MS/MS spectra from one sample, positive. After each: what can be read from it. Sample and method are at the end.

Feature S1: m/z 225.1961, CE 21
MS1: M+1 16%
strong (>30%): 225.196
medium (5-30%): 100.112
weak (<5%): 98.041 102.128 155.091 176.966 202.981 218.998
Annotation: C13H25N2O+; most likely C13H24N2O as [M+H]+. No structure assigned. Observed at 22.5 min.
Peak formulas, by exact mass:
100.112: C6H14N+
102.128: C6H16N+
225.196: C13H25N2O+ (precursor)
Ranked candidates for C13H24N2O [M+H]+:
Dicyclohexylurea, O=C(NC1CCCCC1)NC1CCCCC1: 38%
something else: 62%

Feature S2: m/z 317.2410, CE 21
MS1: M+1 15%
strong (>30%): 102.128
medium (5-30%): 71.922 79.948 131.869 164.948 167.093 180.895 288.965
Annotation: No annotation. Observed at 22.5 min.

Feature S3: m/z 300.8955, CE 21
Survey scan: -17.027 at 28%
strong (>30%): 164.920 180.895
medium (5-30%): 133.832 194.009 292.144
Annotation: Reads as inorganic or metal-containing ion. Observed at 22.5 min.

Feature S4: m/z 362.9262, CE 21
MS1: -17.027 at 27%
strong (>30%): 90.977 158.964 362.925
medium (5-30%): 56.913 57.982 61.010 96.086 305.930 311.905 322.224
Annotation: Reads as inorganic or metal-containing ion. Observed at 22.5 min.

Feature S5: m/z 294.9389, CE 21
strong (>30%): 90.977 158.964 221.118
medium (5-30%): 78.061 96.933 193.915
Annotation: Likely salt cluster ion: C4H4O8Na5+. Observed at 22.5 min.

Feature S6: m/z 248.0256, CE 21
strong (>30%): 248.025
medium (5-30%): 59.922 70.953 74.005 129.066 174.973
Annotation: [M+H]+ of C8H10ClN3O2S; a weak lead is Thiamethoxam urea, CN1COCN(Cc2cnc(Cl)s2)C1=O or something close to it. Observed at 22.5 min.
Peak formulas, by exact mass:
74.005: C2H4NS+
129.066: C5H9N2O2+
174.973: C5H4ClN2OS+
248.025: C8H11ClN3O2S+ (precursor)
Ranked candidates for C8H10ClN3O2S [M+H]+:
Thiamethoxam urea, CN1COCN(Cc2cnc(Cl)s2)C1=O: 42%
something else: 58%

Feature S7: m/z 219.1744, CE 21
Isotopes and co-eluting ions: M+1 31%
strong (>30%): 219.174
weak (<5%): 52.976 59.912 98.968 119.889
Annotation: Best ion formula, uncertain: C15H23O+. This scan alone may not settle the call. Observed at 22.5 min.

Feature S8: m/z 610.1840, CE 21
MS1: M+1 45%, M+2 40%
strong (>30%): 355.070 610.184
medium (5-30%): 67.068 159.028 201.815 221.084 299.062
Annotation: Reads as siloxane background ion. Observed at 22.5 min.

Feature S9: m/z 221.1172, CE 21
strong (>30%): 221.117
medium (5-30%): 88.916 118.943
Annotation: Best ion formula, uncertain: C13H17O3+. This scan alone may not settle the call. Observed at 22.5 min.

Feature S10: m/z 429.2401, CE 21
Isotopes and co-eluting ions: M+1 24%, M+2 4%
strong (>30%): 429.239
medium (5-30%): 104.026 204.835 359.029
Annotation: Reads as siloxane background ion. This scan alone may not settle the call. Observed at 22.5 min.

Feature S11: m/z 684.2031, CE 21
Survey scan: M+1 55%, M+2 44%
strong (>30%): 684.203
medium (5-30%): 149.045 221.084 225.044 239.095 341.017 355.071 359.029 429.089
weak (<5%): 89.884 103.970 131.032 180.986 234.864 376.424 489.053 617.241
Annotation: Reads as siloxane background ion. Observed at 22.5 min.

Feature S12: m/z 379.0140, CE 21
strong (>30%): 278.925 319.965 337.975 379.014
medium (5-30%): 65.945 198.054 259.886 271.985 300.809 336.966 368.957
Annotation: Reads as inorganic or metal-containing ion. Observed at 22.5 min.

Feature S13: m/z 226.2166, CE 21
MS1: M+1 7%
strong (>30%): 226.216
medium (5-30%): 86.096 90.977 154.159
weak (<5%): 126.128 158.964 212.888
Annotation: Best ion formula, uncertain: C14H28NO+. Observed at 22.5 min.
Peak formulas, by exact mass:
86.096: C5H12N+
126.128: C8H16N+
154.159: C10H20N+
226.216: C14H28NO+ (precursor)

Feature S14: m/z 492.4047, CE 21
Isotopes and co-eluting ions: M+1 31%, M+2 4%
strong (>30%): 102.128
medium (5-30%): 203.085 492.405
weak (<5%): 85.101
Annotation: Best ion formula, uncertain: C30H54NO4+. This scan alone may not settle the call. Observed at 22.5 min.
Peak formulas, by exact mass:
85.101: C6H13+
492.405: C30H54NO4+ (precursor)

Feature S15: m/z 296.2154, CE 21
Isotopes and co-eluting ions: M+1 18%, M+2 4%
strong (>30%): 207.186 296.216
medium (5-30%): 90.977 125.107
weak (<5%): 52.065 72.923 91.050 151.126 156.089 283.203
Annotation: Tentative formulas, best first: C16H30N3S+ (score 0.58, explains 52%). Under C16H30N3S+: assigned ions: 207.186 C13H23N2+, 125.107 C7H13N2+. Observed at 22.5 min.

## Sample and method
Species: Homo sapiens; human cytomegalovirus
Instrument: Thermo Orbitrap Exploris 240
Run details: time: 72 hours post infection; method: positive mode, reversed phase C18; strain: primary human foreskin fibroblasts (HFF); material: cultured primary fibroblast cells; treatment: HCMV infection with vehicle (water); chromatography: Reversed phase; Phenomenex Kinetex C18 (100 x 2.1mm,2.6um)
Dataset: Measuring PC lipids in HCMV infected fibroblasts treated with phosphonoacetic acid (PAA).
